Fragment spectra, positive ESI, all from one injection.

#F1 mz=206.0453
67.015 : 1.8
85.028 : 2.0 "C4H5O2+"
86.096 : 15.3 "C5H12N+"
126.089 : 3.8 "C5H13NNaO+ (*OCC[N+](C)(C)C)"
146.972 : 45.4 "C2H4NaO4S+"
206.045 : 100.0 "precursor"
Assignment: [M+Na]+ of C5H13NO4S, probably choline sulfate, C[N+](C)(C)CCOS(=O)(=O)[O-]. Likely class: Organic sulfuric acids and derivatives. It comes off at 0.3 min.
Structure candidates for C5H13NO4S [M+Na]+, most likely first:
- 0.80 choline sulfate, C[N+](C)(C)CCOS(=O)(=O)[O-]
- 0.20 other

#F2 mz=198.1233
60.081 : 31.8 "C3H10N+"
95.060 : 100.0 "C5H7N2+"
125.023 : 5.5
139.039 : 3.8
142.049 : 4.8
153.091 : 9.9
154.133 : 69.4 "C8H16N3+"
179.090 : 3.7
181.086 : 4.5
198.124 : 6.6 "precursor"
Assignment: Tentatively Hercynine, C[N+](C)(C)C(Cc1cnc[nH]1)C(=O)[O-] (C9H15N3O2, [M+H]+). Likely class: Carboxylic acids and derivatives. It comes off at 0.3 min.
Structure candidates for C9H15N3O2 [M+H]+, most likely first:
- 0.68 Hercynine, C[N+](C)(C)C(Cc1cnc[nH]1)C(=O)[O-]
- 0.32 other

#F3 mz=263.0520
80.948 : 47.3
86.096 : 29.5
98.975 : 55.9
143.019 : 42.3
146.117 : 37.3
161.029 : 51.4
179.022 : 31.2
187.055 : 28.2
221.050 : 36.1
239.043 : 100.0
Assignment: Low-mass fragments fit 86.096 C5H12N+. Possible markers: 86.096 (leucine or isoleucine immonium). It comes off at 0.3 min.

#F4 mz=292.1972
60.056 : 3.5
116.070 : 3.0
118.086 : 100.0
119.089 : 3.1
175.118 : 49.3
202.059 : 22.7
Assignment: Unassigned. It comes off at 0.3 min.

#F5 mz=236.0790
58.065 : 5.4 "C3H8N+"
98.975 : 4.6
133.016 : 5.6 "C5H6KN2+"
149.011 : 100.0 "C5H6KN2O+"
162.042 : 17.8 "C6H9KN3+"
176.058 : 20.8 "C7H11KN3+"
177.066 : 16.3
192.089 : 8.4 "C8H15KN3+"
209.033 : 6.9
236.079 : 81.4 "precursor"
Assignment: Tentatively Hercynine, C[N+](C)(C)C(Cc1cnc[nH]1)C(=O)[O-] (C9H15N3O2, [M+K]+). Likely class: Carboxylic acids and derivatives. Another ion of the same compound would help confirm this. It comes off at 0.3 min.

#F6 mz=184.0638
69.033 : 24.4 "C4H5O+"
83.049 : 6.2 "C5H7O+"
84.959 : 10.7
85.028 : 6.3 "C4H5O2+"
86.096 : 4.1 "C5H12N+"
104.107 : 100.0 "C5H14NO+"
138.102 : 6.1
143.018 : 5.5
161.029 : 4.7
184.063 : 88.0 "precursor"
Assignment: Tentatively choline sulfate, C[N+](C)(C)CCOS(=O)(=O)[O-] (C5H13NO4S, [M+H]+). Likely class: Organic sulfuric acids and derivatives. A better scan would help confirm this. It comes off at 0.3 min.
Structure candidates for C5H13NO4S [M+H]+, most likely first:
- 0.66 choline sulfate, C[N+](C)(C)CCOS(=O)(=O)[O-]
- 0.34 other

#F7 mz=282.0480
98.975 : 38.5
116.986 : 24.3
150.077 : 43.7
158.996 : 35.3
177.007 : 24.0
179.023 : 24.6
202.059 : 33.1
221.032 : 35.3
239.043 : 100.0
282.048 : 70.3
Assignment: Precursor loses HNCO to 239.043. Low-mass fragments fit 150.077 C6H8N5+. It comes off at 0.3 min.

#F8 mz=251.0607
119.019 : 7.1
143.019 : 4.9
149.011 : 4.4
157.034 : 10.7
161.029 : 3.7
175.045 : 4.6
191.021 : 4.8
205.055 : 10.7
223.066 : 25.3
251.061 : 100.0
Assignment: Precursor loses CO to 223.066, CH2O2 to 205.055, C5H8O4 to 119.019. It comes off at 0.3 min.

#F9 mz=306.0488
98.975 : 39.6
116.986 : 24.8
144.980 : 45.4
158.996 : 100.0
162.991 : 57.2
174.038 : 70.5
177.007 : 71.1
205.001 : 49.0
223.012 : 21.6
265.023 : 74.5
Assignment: Reads as metal adduct ion. It comes off at 0.3 min.

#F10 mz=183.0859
69.033 : 81.1 "C4H5O+"
83.049 : 19.6 "C5H7O+"
85.028 : 17.2 "C4H5O2+"
99.044 : 14.7 "C5H7O2+"
104.107 : 100.0
111.044 : 14.2 "C6H7O2+"
123.044 : 10.8
129.054 : 12.1 "C6H9O3+"
136.075 : 28.2
165.054 : 12.8
Assignment: C6H15O6+; most likely C6H14O6 as [M+H]+. No structure assigned. It comes off at 0.3 min.
Structure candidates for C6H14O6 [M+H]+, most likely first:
- 0.48 Mannitol, OCC(O)C(O)C(O)C(O)CO
- 0.04 3-[(1S)-1,2-dihydroxyethoxy]butane-1,2,4-triol, OCC(O)OC(CO)C(O)CO
- 0.04 hexane-1,1,2,4,5,6-hexol, OCC(O)C(O)CC(O)C(O)O
- 0.44 other

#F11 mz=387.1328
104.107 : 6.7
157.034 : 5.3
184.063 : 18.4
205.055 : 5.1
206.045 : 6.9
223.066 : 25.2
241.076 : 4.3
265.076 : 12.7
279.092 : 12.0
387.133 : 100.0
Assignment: Precursor loses C6H10O4 to 241.076. Low-mass fragments fit 104.107 C5H14NO+. Possible markers: 104.107 (choline). It comes off at 0.3 min.

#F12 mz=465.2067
98.060 : 38.7 "C5H8NO+"
99.044 : 8.9 "C5H7O2+"
116.070 : 17.3 "C5H10NO2+"
218.081 : 8.2 "C12H12NO3+"
235.107 : 25.0 "C12H15N2O3+"
250.107 : 9.6 "C13H16NO4+"
285.144 : 6.0 "C13H21N2O5+"
303.154 : 100.0 "C13H23N2O6+"
304.157 : 6.6
465.206 : 68.7 "precursor"
Assignment: [M+H]+ of C19H32N2O11; a weak lead is COC1=C(NC(CCC(N)=O)COC2OC(CO)C(O)C(O)C2O)CC(O)(CO)CC1=O or something close to it. It comes off at 0.3 min.
Structure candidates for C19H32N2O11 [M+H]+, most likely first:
- 0.26 COC1=C(NC(CCC(N)=O)COC2OC(CO)C(O)C(O)C2O)CC(O)(CO)CC1=O
- 0.13 COC1=C(NC(CCC(N)=O)COC2C(CO)OC(O)C(O)C2O)CC(O)(CO)CC1=O
- 0.61 other

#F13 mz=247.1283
70.065 : 7.8 "C4H8N+"
72.081 : 100.0 "C4H10N+"
86.096 : 97.7 "C5H12N+"
114.055 : 14.7 "C5H8NO2+"
118.086 : 18.6 "C5H12NO2+"
130.050 : 8.9 "C5H8NO3+"
133.060 : 13.4 "C4H9N2O3+"
147.076 : 8.6 "C5H11N2O3+"
148.060 : 34.0 "C5H10NO4+"
247.128 : 14.3 "precursor"
Assignment: Likely Val-Glu, CC(C)C(N)C(=O)NC(CCC(=O)O)C(=O)O or a close isomer (C10H18N2O5, [M+H]+). Likely class: Carboxylic acids and derivatives. It comes off at 0.3 min.
Structure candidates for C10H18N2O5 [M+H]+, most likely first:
- 0.71 Val-Glu, CC(C)C(N)C(=O)NC(CCC(=O)O)C(=O)O
- 0.29 other

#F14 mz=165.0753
57.034 : 19.0 "C3H5O+"
69.033 : 81.3 "C4H5O+"
83.049 : 25.9 "C5H7O+"
85.028 : 32.1 "C4H5O2+"
95.049 : 19.4
99.044 : 20.6 "C5H7O2+"
111.044 : 18.4 "C6H7O2+"
119.049 : 34.7
123.044 : 100.0
147.044 : 21.1
Assignment: C6H13O5+; most likely C6H12O5 as [M+H]+. No structure assigned. It comes off at 0.3 min.
Structure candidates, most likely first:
- 0.07 2-[(1R)-1,2-dihydroxyethyl]oxolane-3,4-diol, OCC(O)C1OCC(O)C1O as [M+H]+
- 0.06 Arabino-2-deoxyhexose, OCC1OC(O)CC(O)C1O as [M+H]+
- 0.06 Mannitol, OCC(O)C(O)C(O)C(O)CO as [M+H-H2O]+
- 0.05 2-deoxyglucose, O=CCC(O)C(O)C(O)CO as [M+H]+
- 0.76 other

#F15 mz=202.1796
60.044 : 6.3 "C2H6NO+"
62.060 : 13.0 "C2H8NO+"
69.070 : 1.7
70.065 : 4.7 "C4H8N+"
85.064 : 1.9 "C5H9O+"
86.096 : 48.6 "C5H12N+"
102.091 : 38.2 "C5H12NO+"
116.070 : 20.9 "C5H10NO2+"
139.072 : 2.5
202.180 : 100.0 "precursor"
Assignment: C11H24NO2+; most likely C11H23NO2 as [M+H]+. No structure assigned. It comes off at 0.4 min.
Structure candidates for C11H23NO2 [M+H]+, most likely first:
- 0.12 4-Hydroxy-1-(2-hydroxyethyl)-2,2,6,6-tetramethylpiperidine, CC1(C)CC(O)CC(C)(C)N1CCO
- 0.88 other

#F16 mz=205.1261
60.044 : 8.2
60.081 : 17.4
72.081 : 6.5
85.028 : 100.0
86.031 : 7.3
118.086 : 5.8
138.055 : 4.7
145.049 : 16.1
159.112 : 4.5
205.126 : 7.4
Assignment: The ion is C9H18NO4+. Likely class: Carboxylic acids and derivatives. The selected precursor is its M+1 isotope peak. It comes off at 0.4 min.

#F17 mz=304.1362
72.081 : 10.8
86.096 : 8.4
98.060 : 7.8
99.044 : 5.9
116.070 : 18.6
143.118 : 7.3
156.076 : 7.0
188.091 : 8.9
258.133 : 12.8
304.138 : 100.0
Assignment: Low-mass fragments fit 156.076 C6H10N3O2+, 143.118 C7H15N2O+, 116.070 C5H10NO2+, 99.044 C5H7O2+, 98.060 C5H8NO+, 86.096 C5H12N+, 72.081 C4H10N+. Possible markers: 86.096 (leucine or isoleucine immonium). It comes off at 0.4 min.

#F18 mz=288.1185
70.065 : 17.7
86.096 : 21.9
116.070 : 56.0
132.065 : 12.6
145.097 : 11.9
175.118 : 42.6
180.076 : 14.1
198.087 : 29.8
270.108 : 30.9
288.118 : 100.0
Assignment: Precursor loses H2O to 270.108. Low-mass fragments fit 145.097 C6H13N2O2+, 132.065 C5H10NO3+, 116.070 C5H10NO2+, 86.096 C5H12N+, 70.065 C4H8N+. Possible markers: 70.065 (proline immonium). It comes off at 0.4 min.

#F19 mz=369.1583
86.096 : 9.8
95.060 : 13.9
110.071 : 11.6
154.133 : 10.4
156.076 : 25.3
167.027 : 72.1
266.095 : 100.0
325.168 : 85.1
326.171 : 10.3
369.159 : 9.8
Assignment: Precursor loses CO2 to 325.168. Low-mass fragments fit 156.076 C6H10N3O2+, 154.133 C8H16N3+, 110.071 C5H8N3+, 95.060 C5H7N2+, 86.096 C5H12N+. Formula candidates: C16H25N4O4S+ (score 0.20, explains 92%). It comes off at 0.4 min.

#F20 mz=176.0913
60.056 : 10.3
70.065 : 14.7 "C4H8N+"
72.081 : 45.9 "C4H10N+"
84.044 : 100.0 "C4H6NO+"
116.070 : 15.4 "C5H10NO2+"
118.086 : 24.0 "C5H12NO2+"
129.102 : 24.8
130.050 : 57.6 "C5H8NO3+"
130.086 : 62.6 "C6H12NO2+"
176.091 : 12.4 "precursor"
Assignment: [M+H]+ of C7H13NO4, probably Poly(gamma-ethyl L-glutamate), CCOC(=O)CCC(N)C(=O)O. Likely class: Carboxylic acids and derivatives. It comes off at 0.4 min.
Structure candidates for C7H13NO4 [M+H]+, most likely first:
- 0.73 Poly(gamma-ethyl L-glutamate), CCOC(=O)CCC(N)C(=O)O
- 0.27 other

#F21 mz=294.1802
84.081 : 75.9 "C5H10N+"
86.096 : 27.5 "C5H12N+"
120.080 : 76.7 "C8H10N+"
129.102 : 60.6 "C6H13N2O+"
130.086 : 36.3 "C6H12NO2+"
147.112 : 56.5 "C6H15N2O2+"
230.138 : 53.9
258.133 : 52.3
276.143 : 100.0
294.180 : 54.4 "precursor"
Assignment: C15H24N3O3+; most likely C15H23N3O3 as [M+H]+. No structure assigned. Likely class: Carboxylic acids and derivatives. It comes off at 0.4 min.
Structure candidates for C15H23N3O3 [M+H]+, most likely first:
- 0.47 Lysylphenylalanine, NCCCCC(N)C(=O)NC(Cc1ccccc1)C(=O)O
- 0.11 phenylalanyllysine, NCCCCC(NC(=O)C(N)Cc1ccccc1)C(=O)O
- 0.42 other

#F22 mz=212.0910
57.070 : 21.8 "C4H9+"
70.065 : 100.0 "C4H8N+"
85.065 : 3.2
116.070 : 26.7 "C5H10NO2+"
125.071 : 4.2
152.070 : 21.0 "C8H10NO2+"
166.097 : 3.3
170.081 : 5.9 "C8H12NO3+"
194.079 : 6.0
195.076 : 15.8
Assignment: C10H14NO4+; most likely C10H13NO4 as [M+H]+. No structure assigned. A better scan would help confirm this. It comes off at 0.4 min.

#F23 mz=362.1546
72.081 : 17.7 "C4H10N+"
84.081 : 12.1 "C5H10N+"
86.096 : 100.0 "C5H12N+"
129.102 : 19.7 "C6H13N2O+"
134.044 : 20.3 "C4H8NO4+"
147.076 : 10.0 "C5H11N2O3+"
187.107 : 15.8 "C8H15N2O3+"
201.123 : 18.1 "C9H17N2O3+"
229.118 : 11.4 "C10H17N2O4+"
249.071 : 46.9 "C8H13N2O7+"
Assignment: [M+H]+ of C14H23N3O8; a weak lead is Leu-Asp-Asp, CC(C)CC(N)C(=O)NC(CC(=O)O)C(=O)NC(CC(=O)O)C(=O)O or something close to it. It comes off at 0.4 min.

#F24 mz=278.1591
58.065 : 8.2 "C3H8N+"
86.096 : 17.2 "C5H12N+"
117.054 : 9.9 "C5H9O3+"
144.102 : 15.8 "C7H14NO2+"
166.053 : 29.4
215.138 : 7.0
236.149 : 36.6 "C10H22NO5+"
260.123 : 7.3
260.148 : 48.2 "C12H22NO5+"
278.159 : 100.0 "precursor"
Assignment: Ion formula probably C12H24NO6+. It comes off at 0.4 min.

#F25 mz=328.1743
70.065 : 100.0 "C4H8N+"
72.081 : 43.4 "C4H10N+"
86.096 : 68.5 "C5H12N+"
116.070 : 62.3 "C5H10NO2+"
132.102 : 80.4 "C6H14NO2+"
166.072 : 24.4
185.092 : 46.8
213.087 : 28.5
214.118 : 26.1
283.176 : 26.4
Assignment: Ion formula probably C16H26NO6+. It comes off at 0.5 min.

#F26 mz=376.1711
72.081 : 14.2 "C4H10N+"
86.096 : 100.0 "C5H12N+"
102.055 : 14.2 "C4H8NO2+"
130.050 : 28.3 "C5H8NO3+"
147.076 : 13.6 "C5H11N2O3+"
148.060 : 25.7 "C5H10NO4+"
201.123 : 29.6 "C9H17N2O3+"
217.081 : 12.7 "C8H13N2O5+"
229.118 : 15.5 "C10H17N2O4+"
263.087 : 56.6 "C9H15N2O7+"
Assignment: [M+H]+ of C15H25N3O8; a weak lead is Ile-Asp-Glu, CCC(C)C(N)C(=O)NC(CC(=O)O)C(=O)NC(CCC(=O)O)C(=O)O or something close to it. Likely class: Polypeptides. It comes off at 0.5 min.
Structure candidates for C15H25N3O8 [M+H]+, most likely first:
- 0.38 Ile-Asp-Glu, CCC(C)C(N)C(=O)NC(CC(=O)O)C(=O)NC(CCC(=O)O)C(=O)O
- 0.05 Leu-Asp-Glu, CC(C)CC(N)C(=O)NC(CC(=O)O)C(=O)NC(CCC(=O)O)C(=O)O
- 0.57 other

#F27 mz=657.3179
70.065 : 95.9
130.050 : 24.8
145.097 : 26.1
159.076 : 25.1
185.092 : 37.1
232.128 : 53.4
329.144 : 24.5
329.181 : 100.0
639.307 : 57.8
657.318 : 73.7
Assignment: Precursor loses H2O to 639.307. Low-mass fragments fit 159.076 C6H11N2O3+, 145.097 C6H13N2O2+, 130.050 C5H8NO3+, 70.065 C4H8N+. Possible markers: 70.065 (proline immonium). Formula candidates: C27H45N8O11+ (score 0.28, explains 93%). It comes off at 0.5 min.

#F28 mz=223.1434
55.054 : 20.3 "C4H7+"
83.049 : 12.6 "C5H7O+"
101.059 : 49.6 "C5H9O2+"
120.080 : 32.3 "C8H10N+"
123.091 : 59.0 "C7H11N2+"
134.027 : 12.6
149.023 : 39.5
149.071 : 8.9 "C8H9N2O+"
178.072 : 63.9
223.143 : 100.0 "precursor"
Assignment: Ion formula probably C12H19N2O2+. It comes off at 0.5 min.

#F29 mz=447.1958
70.065 : 4.3 "C4H8N+"
98.060 : 100.0 "C5H8NO+"
99.044 : 5.0 "C5H7O2+"
116.070 : 11.2 "C5H10NO2+"
138.055 : 7.7 "C7H8NO2+"
176.070 : 13.5 "C10H10NO2+"
218.081 : 12.8 "C12H12NO3+"
235.107 : 58.0 "C12H15N2O3+"
250.107 : 11.5 "C13H16NO4+"
429.185 : 4.3 "C19H29N2O9+"
Assignment: C19H31N2O10+; most likely C19H30N2O10 as [M+H]+. No structure assigned. It comes off at 0.5 min.

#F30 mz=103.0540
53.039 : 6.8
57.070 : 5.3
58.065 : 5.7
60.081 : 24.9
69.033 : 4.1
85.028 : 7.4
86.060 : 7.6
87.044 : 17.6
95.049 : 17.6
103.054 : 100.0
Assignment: Ion formula probably C8H7+. The call may need more than this one scan. It comes off at 0.5 min.

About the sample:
Species: Alternaria
Mass spectrometer: Q Exactive
Preparation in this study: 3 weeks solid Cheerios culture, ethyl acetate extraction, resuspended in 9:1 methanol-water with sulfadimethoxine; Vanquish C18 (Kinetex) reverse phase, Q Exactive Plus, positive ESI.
Material: fungal culture extract
Time: 3 weeks
Extract: ethyl acetate
Method: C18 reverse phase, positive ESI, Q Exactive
Study: Chemical and Genetic Fungal Diversity
